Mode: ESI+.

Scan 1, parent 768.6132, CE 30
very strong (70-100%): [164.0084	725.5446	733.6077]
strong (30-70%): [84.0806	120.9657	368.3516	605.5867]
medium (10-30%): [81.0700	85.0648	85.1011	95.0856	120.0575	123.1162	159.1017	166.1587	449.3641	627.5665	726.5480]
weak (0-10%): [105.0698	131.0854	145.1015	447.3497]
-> Low-mass fragments fit 166.1587 C11H20N+, 131.0854 C10H11+, 123.1162 C9H15+, 105.0698 C8H9+, 95.0856 C7H11+, 85.1011 C6H13+, 85.0648 C5H9O+, 84.0806 C5H10N+, 81.0700 C6H9+. Commonly read as 84.0806 (lysine or pipecolate immonium), though other structures fit. The spectrum may be mixed. RT = 1054 s

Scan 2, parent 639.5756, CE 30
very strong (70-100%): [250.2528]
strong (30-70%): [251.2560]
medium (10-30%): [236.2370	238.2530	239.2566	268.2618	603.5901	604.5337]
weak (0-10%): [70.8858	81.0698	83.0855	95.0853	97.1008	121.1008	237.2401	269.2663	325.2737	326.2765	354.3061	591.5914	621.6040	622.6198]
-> Ion formula C39H76NO5+; adduct and structure open. The selected precursor is its M+1 isotope peak. Estimated probability 0.96. The spectrum may be mixed. RT = 1056 s

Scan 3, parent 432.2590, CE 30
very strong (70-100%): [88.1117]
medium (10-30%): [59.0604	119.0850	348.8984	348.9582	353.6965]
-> Low-mass fragments fit 119.0850 C9H11+, 88.1117 C5H14N+, 59.0604 C2H7N2+. The spectrum may be mixed. RT = 1055 s

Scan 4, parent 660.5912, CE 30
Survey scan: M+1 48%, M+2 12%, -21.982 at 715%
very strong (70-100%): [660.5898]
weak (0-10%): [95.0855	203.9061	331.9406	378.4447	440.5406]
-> Ion formula C40H79NNaO4+; adduct and structure open. This ion alone may not settle the call. RT = 1054 s

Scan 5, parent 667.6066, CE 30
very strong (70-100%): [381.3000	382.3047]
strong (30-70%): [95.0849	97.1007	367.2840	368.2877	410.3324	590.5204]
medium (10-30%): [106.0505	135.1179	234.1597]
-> Tentative composition C41H80NO5+. The selected precursor is its M+1 isotope peak. The spectrum may be mixed. RT = 1053 s

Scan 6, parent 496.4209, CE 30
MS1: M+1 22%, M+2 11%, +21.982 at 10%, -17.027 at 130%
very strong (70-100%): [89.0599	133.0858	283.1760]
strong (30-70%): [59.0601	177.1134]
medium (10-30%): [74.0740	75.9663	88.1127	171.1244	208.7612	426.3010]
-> Tentative composition C26H58NO7+. A better scan would help confirm this. RT = 1053 s

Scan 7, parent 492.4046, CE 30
very strong (70-100%): [102.1274 [C6H16N+]]
medium (10-30%): [59.0603	78.1019	88.1119 [C5H14N+]]
weak (0-10%): [130.9680	213.1769]
-> Tentative composition C30H54NO4+. Estimated probability 0.65. The spectrum may be mixed. RT = 1053 s

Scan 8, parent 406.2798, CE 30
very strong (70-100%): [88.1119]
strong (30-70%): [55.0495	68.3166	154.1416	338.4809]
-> Tentative composition C20H40NO7+. A better scan would help confirm this. Much of the strong signal is not assigned to this ion. The spectrum may be mixed. RT = 1053 s

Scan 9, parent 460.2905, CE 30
very strong (70-100%): [119.0855 [C9H11+]	159.0652 [C7H11O4+]	383.3152]
strong (30-70%): [88.1120	102.1278]
medium (10-30%): [59.0605	135.0809 [C9H11O+]	403.2734	418.9573]
-> Tentative composition C23H42NO8+. This spectrum alone may not be enough to confirm it. Estimated probability 0.73. The spectrum may be mixed. RT = 1053 s

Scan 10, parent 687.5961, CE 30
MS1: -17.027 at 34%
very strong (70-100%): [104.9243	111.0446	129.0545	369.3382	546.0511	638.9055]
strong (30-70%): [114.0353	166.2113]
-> Ion formula C40H80NO7+; adduct and structure open. The selected precursor is its M+1 isotope peak. RT = 1054 s

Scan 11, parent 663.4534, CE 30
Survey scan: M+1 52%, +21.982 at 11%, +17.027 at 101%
very strong (70-100%): [495.2651 [C30H40O4P+ loss of C12H24]]
strong (30-70%): [551.3271 [C34H48O4P+ loss of C8H16]]
medium (10-30%): [439.2038	607.3936]
weak (0-10%): [76.0407	100.9020	298.2325	329.8156	440.1984	496.2726	647.8083]
-> [M+H]+ of C42H63O4P, probably Tris(2,4-di-tert-butylphenyl)phosphate, CC(C)(C)c1ccc(OP(=O)(Oc2ccc(C(C)(C)C)cc2C(C)(C)C)Oc2ccc(C(C)(C)C)cc2C(C)(C)C)c(C(C)(C)C)c1. Likely class: Organic phosphoric acids and derivatives. Estimated probability 0.82. RT = 1055 s.
Possible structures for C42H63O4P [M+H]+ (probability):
  Tris(2,4-di-tert-butylphenyl)phosphate, CC(C)(C)c1ccc(OP(=O)(Oc2ccc(C(C)(C)C)cc2C(C)(C)C)Oc2ccc(C(C)(C)C)cc2C(C)(C)C)c(C(C)(C)C)c1: 82%
  other: 18%

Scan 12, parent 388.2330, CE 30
very strong (70-100%): [88.1118 [C5H14N+]]
medium (10-30%): [127.9191	143.9412	306.9548]
-> Tentative composition C19H34NO7+. This ion alone may not settle the call. Estimated probability 0.51. The spectrum may be mixed. RT = 1053 s

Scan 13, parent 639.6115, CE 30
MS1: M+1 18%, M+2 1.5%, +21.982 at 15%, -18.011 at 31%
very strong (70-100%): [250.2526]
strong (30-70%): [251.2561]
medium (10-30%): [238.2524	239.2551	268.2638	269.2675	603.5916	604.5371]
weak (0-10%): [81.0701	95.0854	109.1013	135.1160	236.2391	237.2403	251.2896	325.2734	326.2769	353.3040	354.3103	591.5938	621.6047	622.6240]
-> Probably Cer 40:1;O3, C40H79NO4, as [M+H]+. The selected precursor is its M+1 isotope peak. Estimated probability 0.82. RT = 1054 s

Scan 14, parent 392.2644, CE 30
very strong (70-100%): [149.0231 [C8H5O3+]]
strong (30-70%): [150.0265]
medium (10-30%): [71.0853 [C5H11+]	88.1120 [C5H14N+]]
weak (0-10%): [57.0699 [C4H9+]	59.0605	69.9330	72.0889	74.0964	158.8342	162.1381	167.0339 [C8H7O4+]	168.0375	182.9476	201.8317]
-> Tentative composition C19H38NO7+. This ion alone may not settle the call. Estimated probability 0.66. The spectrum may be mixed. RT = 1053 s

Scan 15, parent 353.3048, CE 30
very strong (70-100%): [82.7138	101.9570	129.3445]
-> Ion formula C22H41O3+; adduct and structure open. Possibly formed in the source. Much of the strong signal is not assigned to this ion. The spectrum may be mixed. RT = 1053 s

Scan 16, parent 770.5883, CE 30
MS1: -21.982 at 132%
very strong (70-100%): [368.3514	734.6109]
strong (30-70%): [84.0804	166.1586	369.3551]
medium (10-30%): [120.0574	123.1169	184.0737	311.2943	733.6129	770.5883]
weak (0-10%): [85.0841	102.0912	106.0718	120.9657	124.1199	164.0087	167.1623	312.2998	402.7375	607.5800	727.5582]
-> Neutral losses: HCl to 734.6109. Low-mass fragments fit 166.1586 C11H20N+, 123.1169 C9H15+, 102.0912 C5H12NO+, 84.0804 C5H10N+. Commonly read as 84.0804 (lysine or pipecolate immonium), though other structures fit. RT = 1054 s

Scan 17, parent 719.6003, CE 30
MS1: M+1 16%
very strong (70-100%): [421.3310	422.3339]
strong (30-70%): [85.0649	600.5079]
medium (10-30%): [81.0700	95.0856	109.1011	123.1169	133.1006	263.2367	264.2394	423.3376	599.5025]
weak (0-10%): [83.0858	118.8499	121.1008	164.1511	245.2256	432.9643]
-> Ion formula C44H80NO6+; adduct and structure open. The selected precursor is its M+1 isotope peak. Estimated probability 0.95. RT = 1056 s

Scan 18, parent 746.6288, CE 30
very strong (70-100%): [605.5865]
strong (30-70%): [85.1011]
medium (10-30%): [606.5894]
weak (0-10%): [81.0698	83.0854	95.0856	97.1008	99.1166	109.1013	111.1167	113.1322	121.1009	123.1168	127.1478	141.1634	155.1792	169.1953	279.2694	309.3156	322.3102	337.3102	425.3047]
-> Ranked ion formulas (unconfirmed): C46H84NO6+ (85% of fragment height). The first would be C46H80O6 as [M+NH4]+. Assuming C46H84NO6+: fragment formulas: 605.5865 C40H77O3+, 322.3102 C21H40NO+, 113.1322 C8H17+, 99.1166 C7H15+, 85.1011 C6H13+. The spectrum may be mixed. RT = 1055 s

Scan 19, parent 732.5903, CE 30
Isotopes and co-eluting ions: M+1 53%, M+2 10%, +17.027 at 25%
very strong (70-100%): [327.2888 [C20H39O3+]]
medium (10-30%): [406.3081 [C21H45NO4P+]	591.5718]
weak (0-10%): [83.0856 [C6H11+]	84.0807 [C5H10N+]	85.1011 [C6H13+]	89.0599	95.0856 [C7H11+]	97.1011 [C7H13+]	123.1173 [C9H15+]	133.0859	271.2636	273.1657	308.3324	340.2896]
-> Probably PE O-36:1, C41H82NO7P, as [M+H]+. Estimated probability 0.73. RT = 1054 s

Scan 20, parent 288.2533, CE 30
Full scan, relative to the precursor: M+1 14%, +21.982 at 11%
very strong (70-100%): [106.0861 [C4H12NO2+ loss of C12H22O]]
strong (30-70%): [88.0756 [C4H10NO+]]
medium (10-30%): [53.4569	227.2004 [C14H27O2+ loss of C2H7NO]]
weak (0-10%): [73.1526]
-> Lauryl diethanolamide, CCCCCCCCCCCC(=O)N(CCO)CCO or a close isomer (C16H33NO3, [M+H]+). Estimated probability 0.99. RT = 1054 s.
Possible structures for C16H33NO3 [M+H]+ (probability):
  Lauryl diethanolamide, CCCCCCCCCCCC(=O)N(CCO)CCO: 16%
  other: 84%

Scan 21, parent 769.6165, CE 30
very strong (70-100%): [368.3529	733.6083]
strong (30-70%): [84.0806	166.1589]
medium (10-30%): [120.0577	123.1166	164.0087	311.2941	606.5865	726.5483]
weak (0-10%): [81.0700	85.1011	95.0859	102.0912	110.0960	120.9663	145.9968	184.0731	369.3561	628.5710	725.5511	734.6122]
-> Low-mass fragments fit 166.1589 C11H20N+, 123.1166 C9H15+, 110.0960 C7H12N+, 84.0806 C5H10N+, 81.0700 C6H9+. Commonly read as 84.0806 (lysine or pipecolate immonium), though other structures fit. The spectrum may be mixed. RT = 1055 s

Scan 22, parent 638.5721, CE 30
very strong (70-100%): [250.2529 [C17H32N+]]
medium (10-30%): [238.2528 [C16H32N+]	268.2635 [C17H34NO+]	602.5869]
weak (0-10%): [69.0696	81.0698	83.0855	95.0852	97.1010	109.1010	121.1010	123.1165	135.1170	224.2373	236.2374 [C16H30N+]	251.2570	325.2738 [C20H37O3+]	353.3046 [C22H41O3+]	370.3675	590.5865	603.5295	620.5984]
-> Tentative composition C39H76NO5+. Estimated probability 0.84. The spectrum may be mixed. RT = 1055 s

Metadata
Sample origin: Caenorhabditis elegans
Acquired on: Thermo Orbitrap ID-X Tribrid
Run details: medium: NGM plates with OP50, 51 mM NaCl; material: whole worms (day 1 adults); genotype: wild type; method: positive mode lipidomics, C18; time: day 1 adult; chromatography: Reversed phase; Thermo Accucore Vanquish C18+ UHPLC (100 x 2.1mm, 1.5um)
Project: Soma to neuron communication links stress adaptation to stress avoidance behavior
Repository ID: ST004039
